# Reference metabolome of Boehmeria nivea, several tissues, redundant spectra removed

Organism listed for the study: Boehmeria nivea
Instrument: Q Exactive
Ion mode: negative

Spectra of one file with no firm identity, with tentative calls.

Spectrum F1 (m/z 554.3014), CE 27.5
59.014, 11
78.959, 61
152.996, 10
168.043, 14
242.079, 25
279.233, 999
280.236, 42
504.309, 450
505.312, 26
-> Ion formula probably C26H50ClNO7P-.

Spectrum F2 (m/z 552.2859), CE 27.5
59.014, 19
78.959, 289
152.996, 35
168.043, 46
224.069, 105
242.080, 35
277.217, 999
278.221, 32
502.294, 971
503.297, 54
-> Ion formula probably C26H48ClNO7P-. Class: Glycerophospholipids. Confidence 0.81.
Assigned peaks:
  168.043: C4H11NO4P-
  502.294: C25H45NO7P- loss of CH3Cl

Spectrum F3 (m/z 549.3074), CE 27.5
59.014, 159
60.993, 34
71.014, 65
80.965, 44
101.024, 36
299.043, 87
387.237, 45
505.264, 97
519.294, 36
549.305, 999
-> Small ions: 71.014 C3H3O2-, 59.014 C2H3O2-. No confident formula. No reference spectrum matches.

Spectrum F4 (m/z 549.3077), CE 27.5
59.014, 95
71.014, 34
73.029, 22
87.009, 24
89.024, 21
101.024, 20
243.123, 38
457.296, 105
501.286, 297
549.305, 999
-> Small ions: 101.024 C4H5O3-, 89.024 C3H5O3-, 87.009 C3H3O3-, 73.029 C3H5O2-, 71.014 C3H3O2-, 59.014 C2H3O2-. No confident formula. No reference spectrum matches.

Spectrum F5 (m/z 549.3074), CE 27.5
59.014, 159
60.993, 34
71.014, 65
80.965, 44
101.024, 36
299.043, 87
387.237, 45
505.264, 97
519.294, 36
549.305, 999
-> Small ions: 71.014 C3H3O2-, 59.014 C2H3O2-. No confident formula. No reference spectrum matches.

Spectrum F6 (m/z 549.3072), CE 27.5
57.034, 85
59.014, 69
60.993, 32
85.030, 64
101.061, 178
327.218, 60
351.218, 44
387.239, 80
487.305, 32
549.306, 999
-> Ion formula probably C30H45O9-. Confidence 0.83.
Assigned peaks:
  57.034: C3H5O-
  59.014: C2H3O2-
  60.993: CHO3-
  85.030: C4H5O2-
  101.061: C5H9O2-
  327.218: C18H31O5-
  351.218: C20H31O5-
  387.239: C20H35O7-
  549.306: precursor

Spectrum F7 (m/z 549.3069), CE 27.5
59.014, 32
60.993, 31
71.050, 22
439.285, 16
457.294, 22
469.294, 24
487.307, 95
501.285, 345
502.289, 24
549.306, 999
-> Likely formula C30H46O9 ([M-H]-, ion C30H45O9-).

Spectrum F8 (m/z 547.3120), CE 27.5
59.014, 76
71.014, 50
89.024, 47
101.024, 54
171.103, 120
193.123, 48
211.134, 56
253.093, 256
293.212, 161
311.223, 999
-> Likely formula C27H48O11 ([M-H]-, ion C27H47O11-).

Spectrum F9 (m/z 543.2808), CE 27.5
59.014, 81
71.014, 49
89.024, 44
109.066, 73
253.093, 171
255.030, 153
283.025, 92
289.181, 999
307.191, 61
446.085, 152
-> Likely formula C27H44O11 ([M-H]-, ion C27H43O11-).

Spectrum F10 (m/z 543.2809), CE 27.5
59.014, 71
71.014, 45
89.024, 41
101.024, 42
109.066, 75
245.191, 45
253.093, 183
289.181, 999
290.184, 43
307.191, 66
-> Likely formula C27H44O11 ([M-H]-, ion C27H43O11-).

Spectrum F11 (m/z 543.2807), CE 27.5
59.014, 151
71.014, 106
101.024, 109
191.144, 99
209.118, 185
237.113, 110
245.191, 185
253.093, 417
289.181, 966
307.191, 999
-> The ion is C27H43O11-.

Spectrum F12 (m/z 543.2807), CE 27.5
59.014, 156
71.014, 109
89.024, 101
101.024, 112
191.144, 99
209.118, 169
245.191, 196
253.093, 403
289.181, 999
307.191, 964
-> The ion is C27H43O11-.

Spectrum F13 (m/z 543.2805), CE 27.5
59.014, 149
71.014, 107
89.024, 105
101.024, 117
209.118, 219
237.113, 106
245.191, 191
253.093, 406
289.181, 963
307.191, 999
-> The ion is C27H43O11-.

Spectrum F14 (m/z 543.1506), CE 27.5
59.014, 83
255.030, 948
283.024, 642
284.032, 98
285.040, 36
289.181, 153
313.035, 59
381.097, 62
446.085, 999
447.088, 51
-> Ion formula probably C27H27O12-.

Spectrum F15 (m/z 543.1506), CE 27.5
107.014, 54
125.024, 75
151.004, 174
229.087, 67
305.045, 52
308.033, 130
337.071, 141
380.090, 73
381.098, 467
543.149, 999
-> Likely formula C27H28O12 ([M-H]-, ion C27H27O12-).

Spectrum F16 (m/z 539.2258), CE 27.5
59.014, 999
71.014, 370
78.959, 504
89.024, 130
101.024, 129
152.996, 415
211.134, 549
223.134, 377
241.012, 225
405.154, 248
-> Small ions: 101.024 C4H5O3-, 89.024 C3H5O3-, 71.014 C3H3O2-, 59.014 C2H3O2-. No confident formula. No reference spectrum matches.

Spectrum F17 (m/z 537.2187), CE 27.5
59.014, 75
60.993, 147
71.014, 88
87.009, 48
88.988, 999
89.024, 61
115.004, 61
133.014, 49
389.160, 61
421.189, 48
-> Small ions: 115.004 C4H3O4-, 89.024 C3H5O3-, 71.014 C3H3O2-, 59.014 C2H3O2-. No confident formula. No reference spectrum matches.

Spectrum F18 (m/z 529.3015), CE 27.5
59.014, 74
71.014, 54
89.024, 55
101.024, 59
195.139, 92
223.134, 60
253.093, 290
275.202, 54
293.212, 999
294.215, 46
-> Tentatively the lipid MGMG 18:3;O (C27H46O10, [M-H]-). Confidence 0.59.
Assigned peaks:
  59.014: C2H3O2-
  71.014: C3H3O2-
  89.024: C3H5O3-
  101.024: C4H5O3-
  195.139: C12H19O2-
  223.134: C13H19O3-
  253.093: C9H17O8-
  275.202: C18H27O2-
  293.212: C18H29O3-

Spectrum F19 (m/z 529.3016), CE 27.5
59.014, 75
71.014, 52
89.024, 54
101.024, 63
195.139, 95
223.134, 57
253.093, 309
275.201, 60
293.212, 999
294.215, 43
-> The ion is C27H45O10-.

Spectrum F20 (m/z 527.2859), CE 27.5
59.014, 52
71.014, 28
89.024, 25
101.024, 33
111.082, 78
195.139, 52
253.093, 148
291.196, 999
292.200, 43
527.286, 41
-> Likely formula C27H44O10 ([M-H]-, ion C27H43O10-).

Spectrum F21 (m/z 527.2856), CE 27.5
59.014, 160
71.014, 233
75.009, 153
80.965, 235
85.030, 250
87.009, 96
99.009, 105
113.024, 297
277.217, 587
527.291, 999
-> Likely formula C27H44O10 ([M-H]-, ion C27H43O10-). Confidence 0.96.
Possible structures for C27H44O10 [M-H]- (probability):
  15% CCC=CCC=CCC=CCCCCCCCC(=O)OCC(O)COC1OC(C(=O)O)C(O)C(O)C1O (in silico)
  3% CCC=CCC=CCC=CCCCCCCCC(=O)OCC(CO)OC1OC(C(=O)O)C(O)C(O)C1O (in silico)
  82% other
Assigned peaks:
  59.014: C2H3O2-
  71.014: C3H3O2-
  75.009: C2H3O3-
  85.030: C4H5O2-
  87.009: C3H3O3-
  99.009: C4H3O3-
  113.024: C5H5O3-
  527.291: precursor

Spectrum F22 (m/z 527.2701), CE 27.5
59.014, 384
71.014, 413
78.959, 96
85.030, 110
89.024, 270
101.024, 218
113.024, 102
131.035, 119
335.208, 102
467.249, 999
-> Likely formula C21H40O11 ([M+CH3COO]-, ion C23H43O13-). Class: Fatty Acyls. Confidence 0.94.
Assigned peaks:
  59.014: C2H3O2-
  71.014: C3H3O2-
  85.030: C4H5O2-
  89.024: C3H5O3-
  101.024: C4H5O3-
  113.024: C5H5O3-
  131.035: C5H7O4-
  335.208: C16H31O7-

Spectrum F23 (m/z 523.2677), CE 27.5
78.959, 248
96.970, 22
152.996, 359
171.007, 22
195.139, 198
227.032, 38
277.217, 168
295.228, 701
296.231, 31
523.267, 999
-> The ion is C24H44O10P-. Class: Glycerophospholipids. Confidence 0.99.
Assigned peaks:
  78.959: O3P-
  152.996: C3H6O5P-
  195.139: C12H19O2-
  227.032: C6H12O7P-
  277.217: C18H29O2-
  523.267: precursor

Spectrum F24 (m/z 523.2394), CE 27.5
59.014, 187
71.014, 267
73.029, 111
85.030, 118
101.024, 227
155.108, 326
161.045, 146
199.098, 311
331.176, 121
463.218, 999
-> Likely formula C21H36O11 ([M+CH3COO]-, ion C23H39O13-). Confidence 0.92.
Assigned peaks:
  59.014: C2H3O2-
  71.014: C3H3O2-
  73.029: C3H5O2-
  85.030: C4H5O2-
  101.024: C4H5O3-
  155.108: C9H15O2-
  161.045: C6H9O5-
  199.098: C10H15O4-
  331.176: C16H27O7-

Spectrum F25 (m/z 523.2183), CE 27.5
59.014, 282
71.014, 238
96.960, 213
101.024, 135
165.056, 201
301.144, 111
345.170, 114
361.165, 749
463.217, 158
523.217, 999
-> The ion is C26H35O11-.

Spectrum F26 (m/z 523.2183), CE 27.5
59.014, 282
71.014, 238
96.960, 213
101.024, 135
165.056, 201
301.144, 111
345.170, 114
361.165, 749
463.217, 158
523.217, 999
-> The ion is C26H35O11-.

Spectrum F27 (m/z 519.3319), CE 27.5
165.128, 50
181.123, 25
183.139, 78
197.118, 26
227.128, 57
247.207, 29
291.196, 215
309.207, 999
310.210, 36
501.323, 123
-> The ion is C30H47O7-.

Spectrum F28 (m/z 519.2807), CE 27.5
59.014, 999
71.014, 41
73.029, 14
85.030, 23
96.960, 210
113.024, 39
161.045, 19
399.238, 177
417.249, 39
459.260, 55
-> Ion formula probably C25H43O11-. Confidence 0.84.
Assigned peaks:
  59.014: C2H3O2-
  71.014: C3H3O2-
  459.260: C23H39O9- loss of C2H4O2

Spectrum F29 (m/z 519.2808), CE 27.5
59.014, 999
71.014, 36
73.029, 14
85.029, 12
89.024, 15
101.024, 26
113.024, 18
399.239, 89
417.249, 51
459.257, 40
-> Ion formula probably C25H43O11-. Confidence 0.84.
Assigned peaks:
  59.014: C2H3O2-
  417.249: C21H37O8-

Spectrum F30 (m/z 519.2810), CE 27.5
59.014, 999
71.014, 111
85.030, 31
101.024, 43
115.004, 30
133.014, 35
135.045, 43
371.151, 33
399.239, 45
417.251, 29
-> Ion formula probably C25H43O11-. Confidence 0.84.
Assigned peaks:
  59.014: C2H3O2-
  71.014: C3H3O2-
  101.024: C4H5O3-
  135.045: C8H7O2-
  399.239: C21H35O7-

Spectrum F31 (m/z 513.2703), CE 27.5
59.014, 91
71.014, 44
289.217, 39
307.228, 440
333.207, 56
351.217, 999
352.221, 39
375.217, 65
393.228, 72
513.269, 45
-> Likely formula C26H42O10 ([M-H]-, ion C26H41O10-).

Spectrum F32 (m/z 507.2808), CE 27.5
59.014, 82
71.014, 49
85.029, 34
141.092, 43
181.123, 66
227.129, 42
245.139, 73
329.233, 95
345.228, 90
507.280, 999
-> The ion is C24H43O11-. Confidence 0.90.
Assigned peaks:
  59.014: C2H3O2-
  71.014: C3H3O2-
  85.029: C4H5O2-
  141.092: C8H13O2-
  181.123: C11H17O2-
  227.129: C12H19O4-
  245.139: C12H21O5-
  507.280: precursor

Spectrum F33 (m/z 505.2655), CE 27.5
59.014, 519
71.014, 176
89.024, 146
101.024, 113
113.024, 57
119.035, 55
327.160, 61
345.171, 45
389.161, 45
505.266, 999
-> Likely formula C24H42O11 ([M-H]-, ion C24H41O11-). Confidence 0.87.
Assigned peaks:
  59.014: C2H3O2-
  71.014: C3H3O2-
  89.024: C3H5O3-
  101.024: C4H5O3-
  113.024: C5H5O3-
  119.035: C4H7O4-
  389.161: C21H25O7-
  505.266: precursor

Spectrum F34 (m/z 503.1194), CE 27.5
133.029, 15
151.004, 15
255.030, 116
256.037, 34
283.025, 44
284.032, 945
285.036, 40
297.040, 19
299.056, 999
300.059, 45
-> Likely formula C24H24O12 ([M-H]-, ion C24H23O12-).
